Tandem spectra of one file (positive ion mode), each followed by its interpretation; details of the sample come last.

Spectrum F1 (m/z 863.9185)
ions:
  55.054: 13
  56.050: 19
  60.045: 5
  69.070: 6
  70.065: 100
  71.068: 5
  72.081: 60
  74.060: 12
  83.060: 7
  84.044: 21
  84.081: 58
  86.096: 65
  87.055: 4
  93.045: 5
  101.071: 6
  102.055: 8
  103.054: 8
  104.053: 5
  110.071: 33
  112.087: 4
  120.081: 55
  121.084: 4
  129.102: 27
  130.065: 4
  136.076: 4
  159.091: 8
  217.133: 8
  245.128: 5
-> Low-mass fragments fit 159.091 C10H11N2+, 129.102 C6H13N2O+, 120.081 C8H10N+, 110.071 C5H8N3+, 103.054 C8H7+, 102.055 C4H8NO2+, 101.071 C4H9N2O+, 86.096 C5H12N+, 84.081 C5H10N+, 84.044 C4H6NO+, 83.060 C4H7N2+, 74.060 C3H8NO+, 72.081 C4H10N+, 70.065 C4H8N+, 69.070 C5H9+, 56.050 C3H6N+, 55.054 C4H7+. Possible markers: 120.081 (phenylalanine immonium), 110.071 (histidine immonium), 86.096 (leucine or isoleucine immonium). tR 298 s.

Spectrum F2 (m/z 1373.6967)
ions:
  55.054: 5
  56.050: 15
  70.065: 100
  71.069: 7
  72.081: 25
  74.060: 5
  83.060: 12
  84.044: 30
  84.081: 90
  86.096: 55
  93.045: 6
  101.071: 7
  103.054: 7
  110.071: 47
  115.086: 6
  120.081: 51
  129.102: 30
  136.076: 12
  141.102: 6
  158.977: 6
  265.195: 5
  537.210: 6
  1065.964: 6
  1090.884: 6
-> Low-mass fragments fit 141.102 C7H13N2O+, 136.076 C8H10NO+, 129.102 C6H13N2O+, 120.081 C8H10N+, 115.086 C5H11N2O+, 110.071 C5H8N3+, 103.054 C8H7+, 101.071 C4H9N2O+, 93.045 C5H5N2+, 86.096 C5H12N+, 84.081 C5H10N+, 84.044 C4H6NO+, 83.060 C4H7N2+, 72.081 C4H10N+, 70.065 C4H8N+, 56.050 C3H6N+, 55.054 C4H7+. Possible markers: 120.081 (phenylalanine immonium), 110.071 (histidine immonium), 86.096 (leucine or isoleucine immonium). tR 298 s.

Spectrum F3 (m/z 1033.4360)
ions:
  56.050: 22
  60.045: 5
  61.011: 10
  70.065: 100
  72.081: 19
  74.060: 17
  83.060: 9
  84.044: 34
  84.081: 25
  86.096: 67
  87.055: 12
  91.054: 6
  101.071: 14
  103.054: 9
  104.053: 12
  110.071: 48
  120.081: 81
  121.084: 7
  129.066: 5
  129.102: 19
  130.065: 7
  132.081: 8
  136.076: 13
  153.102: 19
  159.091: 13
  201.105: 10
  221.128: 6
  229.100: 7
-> Low-mass fragments fit 159.091 C10H11N2+, 153.102 C8H13N2O+, 136.076 C8H10NO+, 132.081 C9H10N+, 130.065 C9H8N+, 129.102 C6H13N2O+, 129.066 C5H9N2O2+, 120.081 C8H10N+, 110.071 C5H8N3+, 103.054 C8H7+, 101.071 C4H9N2O+, 91.054 C7H7+, 87.055 C3H7N2O+, 86.096 C5H12N+, 84.081 C5H10N+, 84.044 C4H6NO+, 83.060 C4H7N2+, 74.060 C3H8NO+, 72.081 C4H10N+, 70.065 C4H8N+, 60.045 C2H6NO+, 56.050 C3H6N+. Possible markers: 120.081 (phenylalanine immonium), 110.071 (histidine immonium), 86.096 (leucine or isoleucine immonium). tR 299 s.

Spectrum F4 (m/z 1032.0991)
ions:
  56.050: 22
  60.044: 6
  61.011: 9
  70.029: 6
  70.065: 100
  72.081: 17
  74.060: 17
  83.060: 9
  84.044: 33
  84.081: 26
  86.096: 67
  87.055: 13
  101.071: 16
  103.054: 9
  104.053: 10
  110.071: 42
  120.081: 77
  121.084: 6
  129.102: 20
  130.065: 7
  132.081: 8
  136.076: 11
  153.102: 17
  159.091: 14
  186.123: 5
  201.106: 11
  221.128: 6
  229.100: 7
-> Low-mass fragments fit 159.091 C10H11N2+, 153.102 C8H13N2O+, 136.076 C8H10NO+, 132.081 C9H10N+, 130.065 C9H8N+, 129.102 C6H13N2O+, 120.081 C8H10N+, 110.071 C5H8N3+, 103.054 C8H7+, 101.071 C4H9N2O+, 87.055 C3H7N2O+, 86.096 C5H12N+, 84.081 C5H10N+, 84.044 C4H6NO+, 83.060 C4H7N2+, 74.060 C3H8NO+, 72.081 C4H10N+, 70.065 C4H8N+, 70.029 C3H4NO+, 60.044 C2H6NO+, 56.050 C3H6N+. Possible markers: 120.081 (phenylalanine immonium), 110.071 (histidine immonium), 86.096 (leucine or isoleucine immonium). tR 299 s.

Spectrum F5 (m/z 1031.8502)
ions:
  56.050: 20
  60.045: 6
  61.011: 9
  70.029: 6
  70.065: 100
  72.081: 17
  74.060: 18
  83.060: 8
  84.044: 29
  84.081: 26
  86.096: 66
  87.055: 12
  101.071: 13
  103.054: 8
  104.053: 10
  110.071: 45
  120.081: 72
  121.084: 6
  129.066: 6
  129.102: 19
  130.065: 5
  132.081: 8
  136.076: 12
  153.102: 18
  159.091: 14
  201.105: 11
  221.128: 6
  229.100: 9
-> Low-mass fragments fit 159.091 C10H11N2+, 153.102 C8H13N2O+, 136.076 C8H10NO+, 132.081 C9H10N+, 130.065 C9H8N+, 129.102 C6H13N2O+, 129.066 C5H9N2O2+, 120.081 C8H10N+, 110.071 C5H8N3+, 103.054 C8H7+, 101.071 C4H9N2O+, 87.055 C3H7N2O+, 86.096 C5H12N+, 84.081 C5H10N+, 84.044 C4H6NO+, 83.060 C4H7N2+, 74.060 C3H8NO+, 72.081 C4H10N+, 70.065 C4H8N+, 70.029 C3H4NO+, 60.045 C2H6NO+, 56.050 C3H6N+. Possible markers: 120.081 (phenylalanine immonium), 110.071 (histidine immonium), 86.096 (leucine or isoleucine immonium). tR 299 s.

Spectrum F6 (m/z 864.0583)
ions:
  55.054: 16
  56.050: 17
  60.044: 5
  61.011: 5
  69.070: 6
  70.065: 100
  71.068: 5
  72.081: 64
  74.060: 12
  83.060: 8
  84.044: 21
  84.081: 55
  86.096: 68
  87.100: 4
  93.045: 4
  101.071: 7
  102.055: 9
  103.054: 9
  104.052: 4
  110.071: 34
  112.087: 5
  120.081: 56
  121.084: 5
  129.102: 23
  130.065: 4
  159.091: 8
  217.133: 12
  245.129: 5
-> Low-mass fragments fit 159.091 C10H11N2+, 129.102 C6H13N2O+, 120.081 C8H10N+, 110.071 C5H8N3+, 103.054 C8H7+, 102.055 C4H8NO2+, 101.071 C4H9N2O+, 86.096 C5H12N+, 84.081 C5H10N+, 84.044 C4H6NO+, 83.060 C4H7N2+, 74.060 C3H8NO+, 72.081 C4H10N+, 70.065 C4H8N+, 69.070 C5H9+, 60.044 C2H6NO+, 56.050 C3H6N+, 55.054 C4H7+. Possible markers: 120.081 (phenylalanine immonium), 110.071 (histidine immonium), 86.096 (leucine or isoleucine immonium). tR 299 s.

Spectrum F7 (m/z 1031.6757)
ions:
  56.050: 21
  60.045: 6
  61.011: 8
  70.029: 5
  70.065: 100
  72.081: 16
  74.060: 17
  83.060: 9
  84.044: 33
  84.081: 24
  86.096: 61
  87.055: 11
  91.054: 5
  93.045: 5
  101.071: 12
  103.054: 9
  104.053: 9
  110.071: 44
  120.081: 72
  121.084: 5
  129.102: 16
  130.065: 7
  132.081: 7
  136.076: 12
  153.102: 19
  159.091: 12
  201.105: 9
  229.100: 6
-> Low-mass fragments fit 159.091 C10H11N2+, 153.102 C8H13N2O+, 136.076 C8H10NO+, 132.081 C9H10N+, 130.065 C9H8N+, 129.102 C6H13N2O+, 120.081 C8H10N+, 110.071 C5H8N3+, 103.054 C8H7+, 101.071 C4H9N2O+, 91.054 C7H7+, 87.055 C3H7N2O+, 86.096 C5H12N+, 84.081 C5H10N+, 84.044 C4H6NO+, 83.060 C4H7N2+, 74.060 C3H8NO+, 72.081 C4H10N+, 70.065 C4H8N+, 70.029 C3H4NO+, 60.045 C2H6NO+, 56.050 C3H6N+. Possible markers: 120.081 (phenylalanine immonium), 110.071 (histidine immonium), 86.096 (leucine or isoleucine immonium). tR 299 s.

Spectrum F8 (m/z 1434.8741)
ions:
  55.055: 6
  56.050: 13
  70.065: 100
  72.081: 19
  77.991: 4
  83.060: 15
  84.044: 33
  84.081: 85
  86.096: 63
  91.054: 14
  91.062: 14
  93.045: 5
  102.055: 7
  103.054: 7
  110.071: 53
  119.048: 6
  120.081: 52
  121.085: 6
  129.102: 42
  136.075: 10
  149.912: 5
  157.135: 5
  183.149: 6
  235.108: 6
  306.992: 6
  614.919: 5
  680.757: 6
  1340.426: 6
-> Low-mass fragments fit 136.075 C8H10NO+, 129.102 C6H13N2O+, 120.081 C8H10N+, 110.071 C5H8N3+, 103.054 C8H7+, 102.055 C4H8NO2+, 93.045 C5H5N2+, 91.054 C7H7+, 86.096 C5H12N+, 84.081 C5H10N+, 84.044 C4H6NO+, 83.060 C4H7N2+, 72.081 C4H10N+, 70.065 C4H8N+, 56.050 C3H6N+, 55.055 C4H7+. Possible markers: 120.081 (phenylalanine immonium), 110.071 (histidine immonium), 86.096 (leucine or isoleucine immonium). tR 300 s.

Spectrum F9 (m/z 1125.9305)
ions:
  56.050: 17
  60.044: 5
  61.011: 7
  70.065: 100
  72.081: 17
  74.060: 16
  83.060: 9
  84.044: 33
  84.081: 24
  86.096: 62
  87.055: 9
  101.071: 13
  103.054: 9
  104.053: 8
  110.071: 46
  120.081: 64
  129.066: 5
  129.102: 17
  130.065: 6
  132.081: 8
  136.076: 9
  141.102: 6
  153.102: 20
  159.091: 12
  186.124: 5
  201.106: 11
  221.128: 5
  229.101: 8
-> Low-mass fragments fit 159.091 C10H11N2+, 153.102 C8H13N2O+, 141.102 C7H13N2O+, 136.076 C8H10NO+, 132.081 C9H10N+, 130.065 C9H8N+, 129.102 C6H13N2O+, 120.081 C8H10N+, 110.071 C5H8N3+, 103.054 C8H7+, 101.071 C4H9N2O+, 87.055 C3H7N2O+, 86.096 C5H12N+, 84.081 C5H10N+, 84.044 C4H6NO+, 83.060 C4H7N2+, 74.060 C3H8NO+, 72.081 C4H10N+, 70.065 C4H8N+, 60.044 C2H6NO+, 56.050 C3H6N+. Possible markers: 120.081 (phenylalanine immonium), 110.071 (histidine immonium), 86.096 (leucine or isoleucine immonium). tR 300 s.

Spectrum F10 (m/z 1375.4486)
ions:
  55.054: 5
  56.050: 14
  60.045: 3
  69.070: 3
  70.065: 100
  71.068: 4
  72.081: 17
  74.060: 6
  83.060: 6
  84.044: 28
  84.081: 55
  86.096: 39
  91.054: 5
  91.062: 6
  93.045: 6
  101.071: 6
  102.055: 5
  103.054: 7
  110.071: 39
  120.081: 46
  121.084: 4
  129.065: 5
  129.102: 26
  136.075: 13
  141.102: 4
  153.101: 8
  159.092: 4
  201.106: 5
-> Low-mass fragments fit 136.075 C8H10NO+, 129.102 C6H13N2O+, 129.065 C5H9N2O2+, 120.081 C8H10N+, 110.071 C5H8N3+, 103.054 C8H7+, 101.071 C4H9N2O+, 93.045 C5H5N2+, 86.096 C5H12N+, 84.081 C5H10N+, 84.044 C4H6NO+, 83.060 C4H7N2+, 74.060 C3H8NO+, 72.081 C4H10N+, 70.065 C4H8N+, 56.050 C3H6N+, 55.054 C4H7+. Possible markers: 120.081 (phenylalanine immonium), 110.071 (histidine immonium), 86.096 (leucine or isoleucine immonium). tR 300 s.

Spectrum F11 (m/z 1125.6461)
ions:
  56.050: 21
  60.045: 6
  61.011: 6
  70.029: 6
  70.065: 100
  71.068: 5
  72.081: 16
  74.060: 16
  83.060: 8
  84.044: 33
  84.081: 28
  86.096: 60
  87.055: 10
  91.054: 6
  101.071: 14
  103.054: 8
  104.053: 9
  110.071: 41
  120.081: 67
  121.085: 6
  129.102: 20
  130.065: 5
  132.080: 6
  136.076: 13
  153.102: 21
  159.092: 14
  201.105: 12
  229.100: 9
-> Low-mass fragments fit 159.092 C10H11N2+, 153.102 C8H13N2O+, 136.076 C8H10NO+, 132.080 C9H10N+, 129.102 C6H13N2O+, 120.081 C8H10N+, 110.071 C5H8N3+, 103.054 C8H7+, 101.071 C4H9N2O+, 91.054 C7H7+, 87.055 C3H7N2O+, 86.096 C5H12N+, 84.081 C5H10N+, 84.044 C4H6NO+, 83.060 C4H7N2+, 74.060 C3H8NO+, 72.081 C4H10N+, 70.065 C4H8N+, 70.029 C3H4NO+, 60.045 C2H6NO+, 56.050 C3H6N+. Possible markers: 120.081 (phenylalanine immonium), 110.071 (histidine immonium), 86.096 (leucine or isoleucine immonium). tR 300 s.

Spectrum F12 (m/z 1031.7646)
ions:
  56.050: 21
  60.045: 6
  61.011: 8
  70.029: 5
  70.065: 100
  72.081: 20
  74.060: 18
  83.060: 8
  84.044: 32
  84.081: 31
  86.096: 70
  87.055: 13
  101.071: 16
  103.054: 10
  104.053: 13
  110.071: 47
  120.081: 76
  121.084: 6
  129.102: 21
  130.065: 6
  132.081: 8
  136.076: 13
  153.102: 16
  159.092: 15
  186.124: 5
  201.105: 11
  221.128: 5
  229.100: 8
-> Low-mass fragments fit 159.092 C10H11N2+, 153.102 C8H13N2O+, 136.076 C8H10NO+, 132.081 C9H10N+, 130.065 C9H8N+, 129.102 C6H13N2O+, 120.081 C8H10N+, 110.071 C5H8N3+, 103.054 C8H7+, 101.071 C4H9N2O+, 87.055 C3H7N2O+, 86.096 C5H12N+, 84.081 C5H10N+, 84.044 C4H6NO+, 83.060 C4H7N2+, 74.060 C3H8NO+, 72.081 C4H10N+, 70.065 C4H8N+, 70.029 C3H4NO+, 60.045 C2H6NO+, 56.050 C3H6N+. Possible markers: 120.081 (phenylalanine immonium), 110.071 (histidine immonium), 86.096 (leucine or isoleucine immonium). tR 300 s.

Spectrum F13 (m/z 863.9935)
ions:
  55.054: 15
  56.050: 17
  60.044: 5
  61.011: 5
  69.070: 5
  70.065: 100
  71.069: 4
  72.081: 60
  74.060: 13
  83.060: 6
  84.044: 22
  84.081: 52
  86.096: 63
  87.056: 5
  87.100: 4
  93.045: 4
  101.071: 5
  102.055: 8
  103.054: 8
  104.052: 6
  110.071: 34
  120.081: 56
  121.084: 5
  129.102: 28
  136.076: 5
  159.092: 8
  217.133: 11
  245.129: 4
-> Low-mass fragments fit 129.102 C6H13N2O+, 120.081 C8H10N+, 110.071 C5H8N3+, 103.054 C8H7+, 102.055 C4H8NO2+, 86.096 C5H12N+, 84.081 C5H10N+, 84.044 C4H6NO+, 83.060 C4H7N2+, 74.060 C3H8NO+, 72.081 C4H10N+, 70.065 C4H8N+, 69.070 C5H9+, 60.044 C2H6NO+, 56.050 C3H6N+, 55.054 C4H7+. Possible markers: 120.081 (phenylalanine immonium), 110.071 (histidine immonium), 86.096 (leucine or isoleucine immonium). tR 301 s.

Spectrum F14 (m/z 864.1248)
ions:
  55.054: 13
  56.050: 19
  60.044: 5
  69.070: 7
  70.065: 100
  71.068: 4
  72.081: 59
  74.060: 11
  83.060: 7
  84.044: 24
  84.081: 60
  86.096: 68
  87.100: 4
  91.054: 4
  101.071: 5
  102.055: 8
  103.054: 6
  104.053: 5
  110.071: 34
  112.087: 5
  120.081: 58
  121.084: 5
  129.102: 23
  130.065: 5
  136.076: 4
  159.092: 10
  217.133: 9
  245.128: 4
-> Low-mass fragments fit 159.092 C10H11N2+, 129.102 C6H13N2O+, 120.081 C8H10N+, 110.071 C5H8N3+, 103.054 C8H7+, 102.055 C4H8NO2+, 101.071 C4H9N2O+, 86.096 C5H12N+, 84.081 C5H10N+, 84.044 C4H6NO+, 83.060 C4H7N2+, 74.060 C3H8NO+, 72.081 C4H10N+, 70.065 C4H8N+, 69.070 C5H9+, 56.050 C3H6N+, 55.054 C4H7+. Possible markers: 120.081 (phenylalanine immonium), 110.071 (histidine immonium), 86.096 (leucine or isoleucine immonium). tR 301 s.

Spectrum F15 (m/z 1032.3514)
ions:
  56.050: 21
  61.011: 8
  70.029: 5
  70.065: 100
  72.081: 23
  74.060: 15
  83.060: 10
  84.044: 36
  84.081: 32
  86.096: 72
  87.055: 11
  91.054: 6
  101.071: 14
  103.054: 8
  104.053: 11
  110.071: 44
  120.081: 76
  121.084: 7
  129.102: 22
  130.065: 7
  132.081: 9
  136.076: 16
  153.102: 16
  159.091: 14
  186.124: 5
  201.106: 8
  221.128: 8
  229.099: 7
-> Low-mass fragments fit 159.091 C10H11N2+, 153.102 C8H13N2O+, 136.076 C8H10NO+, 132.081 C9H10N+, 130.065 C9H8N+, 129.102 C6H13N2O+, 120.081 C8H10N+, 110.071 C5H8N3+, 103.054 C8H7+, 101.071 C4H9N2O+, 91.054 C7H7+, 87.055 C3H7N2O+, 86.096 C5H12N+, 84.081 C5H10N+, 84.044 C4H6NO+, 83.060 C4H7N2+, 74.060 C3H8NO+, 72.081 C4H10N+, 70.065 C4H8N+, 70.029 C3H4NO+, 56.050 C3H6N+. Possible markers: 136.076 (tyrosine immonium), 120.081 (phenylalanine immonium), 110.071 (histidine immonium). tR 301 s.

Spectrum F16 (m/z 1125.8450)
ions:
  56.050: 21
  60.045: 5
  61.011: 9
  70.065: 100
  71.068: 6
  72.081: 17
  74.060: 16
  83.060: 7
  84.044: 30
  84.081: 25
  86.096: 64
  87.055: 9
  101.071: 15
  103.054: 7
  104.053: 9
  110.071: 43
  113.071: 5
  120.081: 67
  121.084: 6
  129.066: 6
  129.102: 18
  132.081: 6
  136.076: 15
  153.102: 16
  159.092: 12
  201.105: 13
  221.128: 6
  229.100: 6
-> Low-mass fragments fit 159.092 C10H11N2+, 153.102 C8H13N2O+, 136.076 C8H10NO+, 132.081 C9H10N+, 129.102 C6H13N2O+, 129.066 C5H9N2O2+, 120.081 C8H10N+, 113.071 C5H9N2O+, 110.071 C5H8N3+, 103.054 C8H7+, 101.071 C4H9N2O+, 87.055 C3H7N2O+, 86.096 C5H12N+, 84.081 C5H10N+, 84.044 C4H6NO+, 83.060 C4H7N2+, 74.060 C3H8NO+, 72.081 C4H10N+, 70.065 C4H8N+, 60.045 C2H6NO+, 56.050 C3H6N+. Possible markers: 136.076 (tyrosine immonium), 120.081 (phenylalanine immonium), 110.071 (histidine immonium). tR 301 s.

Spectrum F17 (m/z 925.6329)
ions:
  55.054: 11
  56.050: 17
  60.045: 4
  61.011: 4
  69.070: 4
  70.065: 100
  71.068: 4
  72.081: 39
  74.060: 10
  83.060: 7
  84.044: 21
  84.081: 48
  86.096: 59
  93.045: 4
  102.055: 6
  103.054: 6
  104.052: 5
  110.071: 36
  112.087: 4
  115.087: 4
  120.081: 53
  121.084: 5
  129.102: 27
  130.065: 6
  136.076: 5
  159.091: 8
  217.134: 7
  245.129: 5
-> Low-mass fragments fit 159.091 C10H11N2+, 130.065 C9H8N+, 129.102 C6H13N2O+, 120.081 C8H10N+, 110.071 C5H8N3+, 103.054 C8H7+, 102.055 C4H8NO2+, 86.096 C5H12N+, 84.081 C5H10N+, 84.044 C4H6NO+, 83.060 C4H7N2+, 74.060 C3H8NO+, 72.081 C4H10N+, 70.065 C4H8N+, 56.050 C3H6N+, 55.054 C4H7+. Possible markers: 120.081 (phenylalanine immonium), 110.071 (histidine immonium), 86.096 (leucine or isoleucine immonium). tR 301 s.

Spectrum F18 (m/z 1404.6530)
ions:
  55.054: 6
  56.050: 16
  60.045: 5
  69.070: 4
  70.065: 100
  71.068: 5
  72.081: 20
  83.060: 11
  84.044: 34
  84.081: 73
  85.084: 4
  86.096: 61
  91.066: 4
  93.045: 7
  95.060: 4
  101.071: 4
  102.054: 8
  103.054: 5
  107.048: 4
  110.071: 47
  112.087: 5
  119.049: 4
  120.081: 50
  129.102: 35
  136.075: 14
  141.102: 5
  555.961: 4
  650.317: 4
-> Low-mass fragments fit 136.075 C8H10NO+, 129.102 C6H13N2O+, 120.081 C8H10N+, 112.087 C5H10N3+, 110.071 C5H8N3+, 103.054 C8H7+, 102.054 C4H8NO2+, 93.045 C5H5N2+, 86.096 C5H12N+, 84.081 C5H10N+, 84.044 C4H6NO+, 83.060 C4H7N2+, 72.081 C4H10N+, 70.065 C4H8N+, 60.045 C2H6NO+, 56.050 C3H6N+, 55.054 C4H7+. Possible markers: 120.081 (phenylalanine immonium), 110.071 (histidine immonium), 86.096 (leucine or isoleucine immonium). tR 302 s.

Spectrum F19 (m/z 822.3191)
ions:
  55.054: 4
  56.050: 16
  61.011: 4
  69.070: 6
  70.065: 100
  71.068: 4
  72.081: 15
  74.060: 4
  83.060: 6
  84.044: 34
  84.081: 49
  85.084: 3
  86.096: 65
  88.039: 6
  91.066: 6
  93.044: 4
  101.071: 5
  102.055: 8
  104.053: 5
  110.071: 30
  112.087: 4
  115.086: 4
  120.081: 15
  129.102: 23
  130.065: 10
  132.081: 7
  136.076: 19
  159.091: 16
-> Low-mass fragments fit 159.091 C10H11N2+, 136.076 C8H10NO+, 132.081 C9H10N+, 130.065 C9H8N+, 129.102 C6H13N2O+, 120.081 C8H10N+, 110.071 C5H8N3+, 102.055 C4H8NO2+, 88.039 C3H6NO2+, 86.096 C5H12N+, 84.081 C5H10N+, 84.044 C4H6NO+, 83.060 C4H7N2+, 72.081 C4H10N+, 70.065 C4H8N+, 69.070 C5H9+, 56.050 C3H6N+. Possible markers: 159.091 (tryptophan immonium), 136.076 (tyrosine immonium), 110.071 (histidine immonium). tR 302 s.

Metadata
Species: Mus musculus
Acquired on: Q Exactive
Extract: 70% methanol
Genotype: Baat knockout
Material: kidney
Dataset: BAAT knockout mouse metabolome
Keywords: Mouse, bile acid, BAAT
